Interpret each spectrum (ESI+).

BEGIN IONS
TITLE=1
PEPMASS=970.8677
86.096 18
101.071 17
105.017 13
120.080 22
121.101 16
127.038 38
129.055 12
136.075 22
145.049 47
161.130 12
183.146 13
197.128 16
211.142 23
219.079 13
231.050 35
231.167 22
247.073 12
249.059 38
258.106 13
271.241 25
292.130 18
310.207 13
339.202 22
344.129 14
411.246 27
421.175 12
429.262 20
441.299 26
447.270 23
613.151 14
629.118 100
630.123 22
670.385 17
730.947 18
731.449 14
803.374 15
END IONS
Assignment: Small ions: 101.071 C4H9N2O+, 86.096 C5H12N+. No confident formula. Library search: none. It comes off at 5.6 min.

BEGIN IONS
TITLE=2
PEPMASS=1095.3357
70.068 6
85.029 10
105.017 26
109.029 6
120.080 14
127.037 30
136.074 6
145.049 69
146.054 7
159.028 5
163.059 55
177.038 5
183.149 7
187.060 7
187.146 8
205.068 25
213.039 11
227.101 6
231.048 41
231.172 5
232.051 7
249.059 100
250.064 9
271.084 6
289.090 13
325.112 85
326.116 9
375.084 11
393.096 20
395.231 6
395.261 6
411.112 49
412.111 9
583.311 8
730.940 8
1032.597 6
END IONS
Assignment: Small ions: 105.017 C3H5O4+, 85.029 C4H5O2+. No confident formula. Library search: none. It comes off at 5.6 min.

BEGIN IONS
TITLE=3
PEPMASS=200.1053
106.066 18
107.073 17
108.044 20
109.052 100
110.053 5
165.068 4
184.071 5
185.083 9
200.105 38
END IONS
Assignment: [M+H]+ of C13H13NO; a weak lead is 3-(4-methylanilino)phenol, Cc1ccc(Nc2cccc(O)c2)cc1 or something close to it. Likely class: Benzene and substituted derivatives. It comes off at 5.6 min.
Peak assignments: 200.105 C13H14NO+ precursor; 108.044 C6H6NO+; 106.066 C7H8N+

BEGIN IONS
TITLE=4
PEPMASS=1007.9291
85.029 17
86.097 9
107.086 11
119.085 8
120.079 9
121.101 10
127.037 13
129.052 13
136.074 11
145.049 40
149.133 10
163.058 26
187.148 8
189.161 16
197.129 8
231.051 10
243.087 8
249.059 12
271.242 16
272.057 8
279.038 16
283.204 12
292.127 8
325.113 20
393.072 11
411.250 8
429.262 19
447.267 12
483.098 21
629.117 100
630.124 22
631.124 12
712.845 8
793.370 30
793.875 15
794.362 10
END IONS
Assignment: Small ions: 149.133 C11H17+, 107.086 C8H11+, 86.097 C5H12N+, 85.029 C4H5O2+. No confident formula. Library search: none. It comes off at 5.6 min.

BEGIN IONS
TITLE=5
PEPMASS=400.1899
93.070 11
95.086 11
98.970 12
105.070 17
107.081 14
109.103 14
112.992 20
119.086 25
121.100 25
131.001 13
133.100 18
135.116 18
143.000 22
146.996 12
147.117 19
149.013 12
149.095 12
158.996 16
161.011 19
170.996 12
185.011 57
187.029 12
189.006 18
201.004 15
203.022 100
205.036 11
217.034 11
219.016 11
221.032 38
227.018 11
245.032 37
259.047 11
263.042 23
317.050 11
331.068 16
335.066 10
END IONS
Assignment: Small ions: 109.103 C8H13+, 105.070 C8H9+, 95.086 C7H11+. No confident formula. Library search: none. It comes off at 5.7 min.

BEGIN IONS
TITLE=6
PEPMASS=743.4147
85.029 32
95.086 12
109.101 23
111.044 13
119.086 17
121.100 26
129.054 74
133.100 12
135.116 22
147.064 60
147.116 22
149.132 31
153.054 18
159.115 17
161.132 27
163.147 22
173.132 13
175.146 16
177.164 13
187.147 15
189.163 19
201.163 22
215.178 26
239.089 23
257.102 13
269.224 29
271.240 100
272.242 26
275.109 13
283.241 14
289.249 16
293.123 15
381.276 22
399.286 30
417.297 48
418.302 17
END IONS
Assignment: Ion C38H63O14+, likely [M+H]+ of C38H62O14; structure open. Likely class: Prenol lipids. It comes off at 5.7 min.
Peak assignments: 417.297 C26H41O4+; 381.276 C26H37O2+; 293.123 C12H21O8+; 283.241 C21H31+; 275.109 C19H15O2+; 257.102 C12H17O6+; 215.178 C16H23+; 201.163 C15H21+; 189.163 C14H21+; 177.164 C13H21+; 173.132 C13H17+; 163.147 C12H19+; 161.132 C12H17+; 153.054 C8H9O3+; 149.132 C11H17+; 147.116 C11H15+; 135.116 C10H15+; 133.100 C10H13+; 129.054 C6H9O3+; 121.100 C9H13+; 119.086 C9H11+; 111.044 C6H7O2+; 109.101 C8H13+; 95.086 C7H11+; 85.029 C4H5O2+

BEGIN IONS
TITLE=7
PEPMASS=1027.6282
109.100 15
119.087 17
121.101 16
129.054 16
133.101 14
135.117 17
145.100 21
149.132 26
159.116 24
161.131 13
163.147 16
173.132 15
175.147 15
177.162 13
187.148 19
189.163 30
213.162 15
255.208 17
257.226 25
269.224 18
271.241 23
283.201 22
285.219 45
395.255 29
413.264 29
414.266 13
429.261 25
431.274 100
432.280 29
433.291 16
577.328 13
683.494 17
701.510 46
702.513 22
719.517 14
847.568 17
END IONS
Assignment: Mass differences fit C6H12O6 to 847.568. Small ions: 135.117 C10H15+, 119.087 C9H11+. No confident formula. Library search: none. It comes off at 5.8 min.

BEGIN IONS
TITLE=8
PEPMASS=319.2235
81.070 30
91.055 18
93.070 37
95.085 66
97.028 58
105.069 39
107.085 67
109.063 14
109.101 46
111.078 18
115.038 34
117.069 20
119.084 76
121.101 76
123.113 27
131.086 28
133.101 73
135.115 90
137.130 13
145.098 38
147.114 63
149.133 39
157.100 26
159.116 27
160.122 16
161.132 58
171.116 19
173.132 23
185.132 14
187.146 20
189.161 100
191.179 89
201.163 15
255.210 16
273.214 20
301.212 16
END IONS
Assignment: Composition C20H31O3+; not identified further. It comes off at 6.0 min.
Peak assignments: 255.210 C19H27+; 201.163 C15H21+; 191.179 C14H23+; 185.132 C14H17+; 173.132 C13H17+; 171.116 C13H15+; 161.132 C12H17+; 159.116 C12H15+; 157.100 C12H13+; 149.133 C11H17+; 133.101 C10H13+; 131.086 C10H11+; 121.101 C9H13+; 119.084 C9H11+; 117.069 C9H9+; 115.038 C5H7O3+; 109.101 C8H13+; 107.085 C8H11+; 105.069 C8H9+; 97.028 C5H5O2+; 95.085 C7H11+; 93.070 C7H9+; 91.055 C7H7+; 81.070 C6H9+

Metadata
Source given for the study: food metagenome
Mass spectrometer: maXis
Preparation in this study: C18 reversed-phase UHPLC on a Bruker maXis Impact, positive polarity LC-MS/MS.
Run details: method: maXis Impact C18 RP-UHPLC positive mode; material: home made stuffed peppers (cumin, salt, pepper, creamcheese, chedar cheese, mozerella cheese, bacon, jalipino peppers); setting: food
Title: GFOP CMI workshop test data
